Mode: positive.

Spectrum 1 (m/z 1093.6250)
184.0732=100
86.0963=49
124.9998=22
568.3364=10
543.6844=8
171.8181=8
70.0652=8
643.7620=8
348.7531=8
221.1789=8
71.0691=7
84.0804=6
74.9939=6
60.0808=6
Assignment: Low-mass fragments fit 86.0963 C5H12N+, 84.0804 C5H10N+, 70.0652 C4H8N+, 60.0808 C3H10N+. No confident formula. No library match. Retention 433 s.

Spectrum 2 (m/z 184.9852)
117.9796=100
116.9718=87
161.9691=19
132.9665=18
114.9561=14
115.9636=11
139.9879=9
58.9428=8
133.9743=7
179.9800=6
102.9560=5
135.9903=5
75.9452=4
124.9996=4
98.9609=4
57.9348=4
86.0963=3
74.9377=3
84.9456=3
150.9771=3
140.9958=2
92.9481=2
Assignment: Likely inorganic or metal-containing ion. Retention 433 s.

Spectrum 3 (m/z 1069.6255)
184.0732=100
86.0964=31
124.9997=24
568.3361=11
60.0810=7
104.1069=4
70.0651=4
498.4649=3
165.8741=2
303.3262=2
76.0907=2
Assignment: Low-mass fragments fit 86.0964 C5H12N+, 60.0810 C3H10N+. No confident formula. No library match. Retention 434 s.

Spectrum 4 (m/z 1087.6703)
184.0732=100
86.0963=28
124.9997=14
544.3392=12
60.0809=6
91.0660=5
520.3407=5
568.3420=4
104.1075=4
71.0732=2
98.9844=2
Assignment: Best ion formula, uncertain: C56H101N2O14P2+. This scan alone may not settle the call. Retention 434 s.
Annotated peaks: 60.0809 = C3H10N+; 86.0963 = C5H12N+; 124.9997 = C2H6O4P+; 184.0732 = C5H15NO4P+

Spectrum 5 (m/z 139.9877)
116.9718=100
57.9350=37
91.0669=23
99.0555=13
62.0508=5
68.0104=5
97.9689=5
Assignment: Likely inorganic or metal-containing ion. This scan alone may not settle the call. Retention 435 s.

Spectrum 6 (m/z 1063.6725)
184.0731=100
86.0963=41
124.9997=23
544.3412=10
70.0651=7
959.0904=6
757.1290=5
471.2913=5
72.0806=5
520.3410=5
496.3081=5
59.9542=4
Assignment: Tentatively the lipid LPC 19:3 (C27H50NO7P, [2M+H]+). Another ion of the same compound would help confirm this. Retention 435 s.
Annotated peaks: 70.0651 = C4H8N+; 72.0806 = C4H10N+; 86.0963 = C5H12N+; 124.9997 = C2H6O4P+; 184.0731 = C5H15NO4P+

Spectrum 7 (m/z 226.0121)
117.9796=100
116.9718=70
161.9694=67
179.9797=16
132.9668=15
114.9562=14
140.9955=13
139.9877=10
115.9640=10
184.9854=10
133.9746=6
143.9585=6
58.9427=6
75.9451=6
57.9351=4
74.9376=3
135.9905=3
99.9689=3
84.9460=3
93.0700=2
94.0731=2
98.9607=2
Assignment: Likely inorganic or metal-containing ion. Retention 436 s.

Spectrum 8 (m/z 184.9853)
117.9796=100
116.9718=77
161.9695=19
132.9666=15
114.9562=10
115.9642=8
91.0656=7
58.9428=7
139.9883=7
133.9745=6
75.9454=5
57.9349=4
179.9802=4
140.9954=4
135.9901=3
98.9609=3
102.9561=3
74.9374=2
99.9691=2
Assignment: Likely inorganic or metal-containing ion. Retention 437 s.

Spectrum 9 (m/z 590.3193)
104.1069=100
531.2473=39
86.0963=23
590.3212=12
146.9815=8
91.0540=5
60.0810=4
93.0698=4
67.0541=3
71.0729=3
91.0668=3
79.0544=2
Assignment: Tentatively the lipid LPC 22:6 (C30H50NO7P, [M+Na]+). Retention 437 s.
Annotated peaks: 60.0810 = C3H10N+; 86.0963 = C5H12N+; 91.0540 = C7H7+; 104.1069 = C5H14NO+; 146.9815 = C2H5NaO4P+; 531.2473 = C27H41NaO7P+ loss of C3H9N; 590.3212 = C30H50NNaO7P+ precursor

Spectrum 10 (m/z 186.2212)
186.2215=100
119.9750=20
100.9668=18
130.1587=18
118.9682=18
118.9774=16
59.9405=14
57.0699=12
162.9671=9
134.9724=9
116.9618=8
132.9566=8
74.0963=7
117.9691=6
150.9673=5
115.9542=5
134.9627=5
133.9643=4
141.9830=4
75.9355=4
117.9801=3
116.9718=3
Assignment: The ion is C12H28N+. Retention 437 s.

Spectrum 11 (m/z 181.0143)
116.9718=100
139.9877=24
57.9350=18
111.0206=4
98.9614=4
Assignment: Likely inorganic or metal-containing ion. Retention 438 s.

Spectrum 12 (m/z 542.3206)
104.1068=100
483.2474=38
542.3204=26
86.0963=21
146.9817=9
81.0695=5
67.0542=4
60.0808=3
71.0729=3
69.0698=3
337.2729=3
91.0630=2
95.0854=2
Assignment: Likely formula C26H50NO7P ([M+Na]+, ion C26H50NNaO7P+). Retention 440 s.
Annotated peaks: 67.0542 = C5H7+; 81.0695 = C6H9+; 86.0963 = C5H12N+; 104.1068 = C5H14NO+; 146.9817 = C2H5NaO4P+; 483.2474 = C23H41NaO7P+ loss of C3H9N; 542.3204 = C26H50NNaO7P+ precursor

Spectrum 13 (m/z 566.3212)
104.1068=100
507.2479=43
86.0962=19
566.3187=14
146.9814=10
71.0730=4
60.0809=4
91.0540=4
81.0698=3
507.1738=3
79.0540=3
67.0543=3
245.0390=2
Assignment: Tentatively the lipid LPC 20:4 (C28H50NO7P, [M+Na]+). Retention 440 s.
Annotated peaks: 60.0809 = C3H10N+; 86.0962 = C5H12N+; 104.1068 = C5H14NO+; 146.9814 = C2H5NaO4P+; 507.2479 = C25H41NaO7P+ loss of C3H9N; 566.3187 = C28H50NNaO7P+ precursor

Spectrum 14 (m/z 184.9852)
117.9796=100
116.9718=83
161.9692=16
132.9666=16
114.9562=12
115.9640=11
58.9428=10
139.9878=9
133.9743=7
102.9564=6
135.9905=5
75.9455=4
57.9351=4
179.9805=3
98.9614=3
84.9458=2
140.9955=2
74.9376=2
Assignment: Likely inorganic or metal-containing ion. Retention 441 s.

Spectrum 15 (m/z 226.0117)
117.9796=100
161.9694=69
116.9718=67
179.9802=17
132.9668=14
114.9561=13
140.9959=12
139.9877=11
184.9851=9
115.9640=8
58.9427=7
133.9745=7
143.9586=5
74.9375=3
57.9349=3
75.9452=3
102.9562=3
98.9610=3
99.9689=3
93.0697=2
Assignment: Likely inorganic or metal-containing ion. Retention 442 s.

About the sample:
Organism or sample type: Mus musculus
MS platform: Q Exactive
Preparation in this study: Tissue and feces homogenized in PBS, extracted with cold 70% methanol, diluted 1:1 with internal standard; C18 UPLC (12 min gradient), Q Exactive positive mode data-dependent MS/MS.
Sample metadata: genotype: Baat knockout; material: kidney; extract: 70% methanol
Study: BAAT knockout mouse metabolome
Tags: Mouse, bile acid, BAAT
